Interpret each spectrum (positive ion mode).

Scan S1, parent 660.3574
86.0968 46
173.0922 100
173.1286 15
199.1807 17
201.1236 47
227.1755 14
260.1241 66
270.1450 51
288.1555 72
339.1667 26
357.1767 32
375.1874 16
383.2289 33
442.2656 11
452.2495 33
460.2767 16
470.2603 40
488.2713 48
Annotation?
Ion C28H50N7O11+, likely [M+H]+ of C28H49N7O11; structure open. Likely class: Polypeptides. (p = 0.86). Energy setting: 25.
Chance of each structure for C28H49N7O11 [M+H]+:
CC(C)CC(NC(=O)C(N)CO)C(=O)NC(CO)C(=O)NC(CC(C)C)C(=O)NC(CO)C(=O)N1CCCC1C(=O)NCC(=O)O (0.46)
other (0.54)
Assigned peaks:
m/z 488.2713 C21H38N5O8+ (C7H12N2O3 lost)
m/z 460.2767 C20H38N5O7+
m/z 383.2289 C18H31N4O5+
m/z 375.1874 C15H27N4O7+
m/z 357.1767 C15H25N4O6+
m/z 339.1667 C15H23N4O5+
m/z 288.1555 C12H22N3O5+
m/z 270.1450 C12H20N3O4+
m/z 260.1241 C10H18N3O5+
m/z 227.1755 C12H23N2O2+
m/z 201.1236 C9H17N2O3+
m/z 199.1807 C11H23N2O+
m/z 173.1286 C8H17N2O2+
m/z 173.0922 C7H13N2O3+
m/z 86.0968 C5H12N+

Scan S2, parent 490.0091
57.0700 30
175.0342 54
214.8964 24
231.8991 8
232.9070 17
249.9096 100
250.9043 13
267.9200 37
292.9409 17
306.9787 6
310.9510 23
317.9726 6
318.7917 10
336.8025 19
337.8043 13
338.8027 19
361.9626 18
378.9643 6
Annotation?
Likely inorganic or metal-containing ion. (p = 0.65). Energy setting: 25.

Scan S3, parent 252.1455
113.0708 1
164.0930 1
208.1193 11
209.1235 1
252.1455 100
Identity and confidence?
Ion formula probably C11H18N5O2+. (p = 0.72). Energy setting: 30.
Assigned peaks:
m/z 252.1455 C11H18N5O2+ precursor
m/z 208.1193 C9H14N5O+ (C2H4O lost)
m/z 164.0930 C7H10N5+ (C4H8O2 lost)
m/z 113.0708 C5H9N2O+ (C6H9N3O lost)

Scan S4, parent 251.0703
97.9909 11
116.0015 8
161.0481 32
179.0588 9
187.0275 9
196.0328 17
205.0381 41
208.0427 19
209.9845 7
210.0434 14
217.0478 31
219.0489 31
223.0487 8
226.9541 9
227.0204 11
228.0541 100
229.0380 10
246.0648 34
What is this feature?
Likely metal adduct ion. (p = 0.53). Energy setting: 10.

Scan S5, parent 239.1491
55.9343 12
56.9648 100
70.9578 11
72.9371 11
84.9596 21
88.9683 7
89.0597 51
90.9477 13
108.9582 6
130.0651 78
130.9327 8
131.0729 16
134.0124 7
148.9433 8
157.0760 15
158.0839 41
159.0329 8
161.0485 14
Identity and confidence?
Ion formula probably C10H23O6+. A better scan would help confirm this. Some main peaks are unassigned, so the spectrum may be mixed. Energy setting: 50.

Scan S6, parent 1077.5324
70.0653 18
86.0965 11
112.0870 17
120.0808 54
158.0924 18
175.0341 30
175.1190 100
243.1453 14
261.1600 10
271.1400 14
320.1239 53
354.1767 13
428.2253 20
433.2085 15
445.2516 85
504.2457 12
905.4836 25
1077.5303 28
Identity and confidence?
Tentatively CC(C)CC(NC(=O)C(Cc1ccccc1)NC(=O)C(CC(=O)O)NC(=O)CN)C(=O)NC(C)C(=O)NC(CCC(=O)O)C(=O)NCC(=O)NCC(=O)NCC(=O)NC(C(=O)NC(CCCN=C(N)N)C(=O)O)C(C)C or a related isomer (C46H72N14O16, [M+H]+). Likely class: Polypeptides. (p = 0.51). Energy setting: 30.
Assigned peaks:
m/z 1077.5303 C46H73N14O16+ precursor
m/z 428.2253 C17H30N7O6+
m/z 320.1239 C15H18N3O5+
m/z 271.1400 C11H19N4O4+
m/z 261.1600 C15H21N2O2+
m/z 243.1453 C10H19N4O3+
m/z 175.1190 C6H15N4O2+
m/z 175.0341 C5H7N2O5+
m/z 158.0924 C6H12N3O2+
m/z 120.0808 C8H10N+
m/z 112.0870 C5H10N3+
m/z 86.0965 C5H12N+
m/z 70.0653 C4H8N+

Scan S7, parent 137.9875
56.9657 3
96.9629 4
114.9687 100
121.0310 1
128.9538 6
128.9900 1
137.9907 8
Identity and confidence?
Likely inorganic or metal-containing ion. (p = 0.80). Energy setting: 25.

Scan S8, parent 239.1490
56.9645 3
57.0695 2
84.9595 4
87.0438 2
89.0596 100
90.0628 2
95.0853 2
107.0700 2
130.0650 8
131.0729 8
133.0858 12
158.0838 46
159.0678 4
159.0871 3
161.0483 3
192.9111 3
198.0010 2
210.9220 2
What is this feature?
Tentatively pentaethylene glycol, OCCOCCOCCOCCOCCO (C10H22O6, [M+H]+). (p = 0.57). Energy setting: 30.
Chance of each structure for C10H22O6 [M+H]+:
pentaethylene glycol, OCCOCCOCCOCCOCCO (0.57)
2-[2-[1-[2-(2-hydroxyethoxy)ethoxy]ethoxy]ethoxy]ethanol, CC(OCCOCCO)OCCOCCO (0.07)
other (0.36)
Assigned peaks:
m/z 133.0858 C6H13O3+ (C4H10O3 lost)
m/z 89.0596 C4H9O2+ (C6H14O4 lost)

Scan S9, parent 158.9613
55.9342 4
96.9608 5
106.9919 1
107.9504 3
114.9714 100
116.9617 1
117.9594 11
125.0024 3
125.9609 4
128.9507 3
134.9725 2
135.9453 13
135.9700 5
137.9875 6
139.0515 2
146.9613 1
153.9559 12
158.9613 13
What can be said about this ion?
Likely inorganic or metal-containing ion. (p = 0.80). Energy setting: 10.

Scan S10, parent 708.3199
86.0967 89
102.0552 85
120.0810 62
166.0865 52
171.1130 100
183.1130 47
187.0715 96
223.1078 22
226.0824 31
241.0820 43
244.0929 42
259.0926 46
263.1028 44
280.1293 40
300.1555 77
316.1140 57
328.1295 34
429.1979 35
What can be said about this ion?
Tentatively CC(C)CC(N)C(=O)NCC(=O)NC(CCC(=O)O)C(=O)NC(CCC(=O)O)C(=O)NC(CC(N)=O)C(=O)NC(Cc1ccccc1)C(=O)O or a related isomer (C31H45N7O12, [M+H]+). (p = 0.51). Energy setting: 30.
Assigned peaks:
m/z 328.1295 C17H18N3O4+
m/z 316.1140 C12H18N3O7+
m/z 300.1555 C13H22N3O5+
m/z 280.1293 C13H18N3O4+
m/z 263.1028 C13H15N2O4+
m/z 259.0926 C10H15N2O6+
m/z 244.0929 C9H14N3O5+
m/z 241.0820 C10H13N2O5+
m/z 226.0824 C9H12N3O4+
m/z 223.1078 C11H15N2O3+
m/z 187.0715 C7H11N2O4+
m/z 183.1130 C9H15N2O2+
m/z 171.1130 C8H15N2O2+
m/z 166.0865 C9H12NO2+
m/z 120.0810 C8H10N+
m/z 102.0552 C4H8NO2+
m/z 86.0967 C5H12N+

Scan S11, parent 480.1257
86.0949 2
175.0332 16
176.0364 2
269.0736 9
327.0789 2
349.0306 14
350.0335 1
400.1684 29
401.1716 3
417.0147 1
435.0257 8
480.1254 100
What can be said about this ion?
Ion formula probably C21H26N3O6S2+. (p = 0.57). Energy setting: 20.
Chance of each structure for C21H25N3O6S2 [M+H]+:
O=S(=O)(O)Oc1ccc2c(c1)Sc1ccccc1C(N1CCN(CCOCCO)CC1)=N2 (in silico) (0.16)
other (0.84)
Assigned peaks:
m/z 480.1254 C21H26N3O6S2+ precursor
m/z 400.1684 C21H26N3O3S+ (SO3 lost)
m/z 349.0306 C15H13N2O4S2+ (C6H13NO2 lost)
m/z 327.0789 C17H15N2O3S+ (C4H11NO3S lost)
m/z 269.0736 C15H13N2OS+
m/z 175.0332 C9H7N2S+

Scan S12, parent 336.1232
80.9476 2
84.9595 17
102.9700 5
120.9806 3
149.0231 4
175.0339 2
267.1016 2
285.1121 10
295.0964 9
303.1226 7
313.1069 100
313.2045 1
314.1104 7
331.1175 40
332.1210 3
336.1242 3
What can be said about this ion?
Probably not a sample metabolite as such: calcium adduct ion, CaC14H22N3O4+. (p = 0.66). Energy setting: 25.

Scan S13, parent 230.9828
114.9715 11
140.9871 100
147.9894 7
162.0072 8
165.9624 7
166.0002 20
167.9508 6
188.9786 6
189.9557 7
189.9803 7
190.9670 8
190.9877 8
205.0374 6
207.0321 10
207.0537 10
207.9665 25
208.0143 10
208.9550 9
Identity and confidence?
Likely inorganic or metal-containing ion. (p = 0.80). Energy setting: 10.

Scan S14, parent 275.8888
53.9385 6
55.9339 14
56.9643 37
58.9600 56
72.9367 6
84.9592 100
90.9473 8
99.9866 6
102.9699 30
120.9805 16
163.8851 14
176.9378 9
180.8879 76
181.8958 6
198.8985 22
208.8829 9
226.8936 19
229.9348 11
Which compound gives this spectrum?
Likely inorganic or metal-containing ion. (p = 0.80). Energy setting: 50.

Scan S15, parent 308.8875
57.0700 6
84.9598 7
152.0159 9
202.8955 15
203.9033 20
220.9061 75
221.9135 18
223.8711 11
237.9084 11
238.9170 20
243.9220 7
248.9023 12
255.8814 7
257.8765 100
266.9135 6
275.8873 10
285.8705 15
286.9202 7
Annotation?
Likely inorganic or metal-containing ion. (p = 0.80). Energy setting: 25.

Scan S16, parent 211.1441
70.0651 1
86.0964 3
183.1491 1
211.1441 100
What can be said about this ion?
Tentatively Cyclo(proline-leucine), CC(C)CC1NC(=O)C2CCCN2C1=O or a related isomer (C11H18N2O2, [M+H]+). Likely class: Carboxylic acids and derivatives. (p = 0.64). Energy setting: 10.
Chance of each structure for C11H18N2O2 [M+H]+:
Cyclo(proline-leucine), CC(C)CC1NC(=O)C2CCCN2C1=O (0.32)
other (0.68)
Assigned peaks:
m/z 211.1441 C11H19N2O2+ precursor
m/z 183.1491 C10H19N2O+ (CO lost)
m/z 86.0964 C5H12N+ (C6H7NO2 lost)
m/z 70.0651 C4H8N+ (C7H11NO2 lost)

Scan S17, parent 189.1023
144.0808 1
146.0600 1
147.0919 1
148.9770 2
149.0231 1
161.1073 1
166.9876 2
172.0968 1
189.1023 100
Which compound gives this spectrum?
Ion formula probably C11H13N2O+. Energy setting: 20.

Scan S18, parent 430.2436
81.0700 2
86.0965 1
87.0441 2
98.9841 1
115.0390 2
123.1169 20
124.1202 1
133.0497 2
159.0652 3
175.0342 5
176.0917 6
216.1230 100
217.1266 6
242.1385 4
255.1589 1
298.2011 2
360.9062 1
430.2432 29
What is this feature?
Likely COC(=O)CCC(=O)OCCN1C(C)(C)CC(OC(=O)CCC(=O)OC)CC1(C)C (C21H35NO8, [M+H]+). Likely class: Carboxylic acids and derivatives. (p = 0.76). Energy setting: 25.
Chance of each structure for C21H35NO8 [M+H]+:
COC(=O)CCC(=O)OCCN1C(C)(C)CC(OC(=O)CCC(=O)OC)CC1(C)C (0.76)
other (0.24)
Assigned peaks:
m/z 430.2432 C21H36NO8+ precursor
m/z 216.1230 C10H18NO4+
m/z 176.0917 C7H14NO4+
m/z 123.1169 C9H15+

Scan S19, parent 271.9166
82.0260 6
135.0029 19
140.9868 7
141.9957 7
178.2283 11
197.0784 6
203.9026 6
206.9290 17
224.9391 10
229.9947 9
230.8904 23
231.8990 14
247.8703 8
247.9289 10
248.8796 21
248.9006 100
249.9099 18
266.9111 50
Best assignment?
Likely inorganic or metal-containing ion. (p = 0.80). Energy setting: 10.

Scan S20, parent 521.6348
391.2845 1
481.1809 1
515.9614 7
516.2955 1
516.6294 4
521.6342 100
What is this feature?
Likely inorganic or metal-containing ion. (p = 0.65). Energy setting: 10.

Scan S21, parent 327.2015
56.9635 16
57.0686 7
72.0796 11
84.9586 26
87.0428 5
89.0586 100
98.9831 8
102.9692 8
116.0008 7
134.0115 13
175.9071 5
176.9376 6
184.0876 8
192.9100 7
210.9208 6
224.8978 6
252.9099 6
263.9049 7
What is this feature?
Ion formula probably C14H31O8+. Energy setting: 50.

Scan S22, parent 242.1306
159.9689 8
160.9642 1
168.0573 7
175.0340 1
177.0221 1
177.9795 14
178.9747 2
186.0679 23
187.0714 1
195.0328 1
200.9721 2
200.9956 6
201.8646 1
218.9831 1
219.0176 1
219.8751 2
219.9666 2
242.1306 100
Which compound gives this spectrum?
Likely threo-Dihydrobupropion, CC(NC(C)(C)C)C(O)c1cccc(Cl)c1 (C13H20ClNO, [M+H]+). (p = 0.87). Energy setting: 10.
Chance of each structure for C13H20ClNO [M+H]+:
threo-Dihydrobupropion, CC(NC(C)(C)C)C(O)c1cccc(Cl)c1 (0.87)
other (0.13)
Assigned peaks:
m/z 242.1306 C13H21ClNO+ precursor
m/z 186.0679 C9H13ClNO+ from *NC(C)C(O)c1cccc(Cl)c1
m/z 168.0573 C9H11ClN+ (C4H10O lost)

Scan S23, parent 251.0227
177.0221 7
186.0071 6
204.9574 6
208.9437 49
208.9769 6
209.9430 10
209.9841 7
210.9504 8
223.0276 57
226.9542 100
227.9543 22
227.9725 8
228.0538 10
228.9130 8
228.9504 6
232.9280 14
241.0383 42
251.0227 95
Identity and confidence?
Likely inorganic or metal-containing ion. (p = 0.80). Energy setting: 10.

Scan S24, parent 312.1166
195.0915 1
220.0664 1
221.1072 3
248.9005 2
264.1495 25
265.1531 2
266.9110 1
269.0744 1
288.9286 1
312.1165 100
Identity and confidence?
Ion formula probably C17H18N3OS+. (p = 0.65). Energy setting: 20.
Assigned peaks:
m/z 312.1165 C17H18N3OS+ precursor
m/z 264.1495 C17H18N3+ (OS lost)
m/z 221.1072 C15H13N2+ (C2H5NOS lost)

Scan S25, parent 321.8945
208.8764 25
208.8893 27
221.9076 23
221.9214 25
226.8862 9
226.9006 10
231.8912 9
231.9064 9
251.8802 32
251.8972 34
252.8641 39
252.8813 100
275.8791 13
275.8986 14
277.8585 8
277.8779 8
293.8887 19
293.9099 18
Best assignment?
Likely inorganic or metal-containing ion. (p = 0.80). Energy setting: 25.

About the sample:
Study organism: Homo sapiens
Title: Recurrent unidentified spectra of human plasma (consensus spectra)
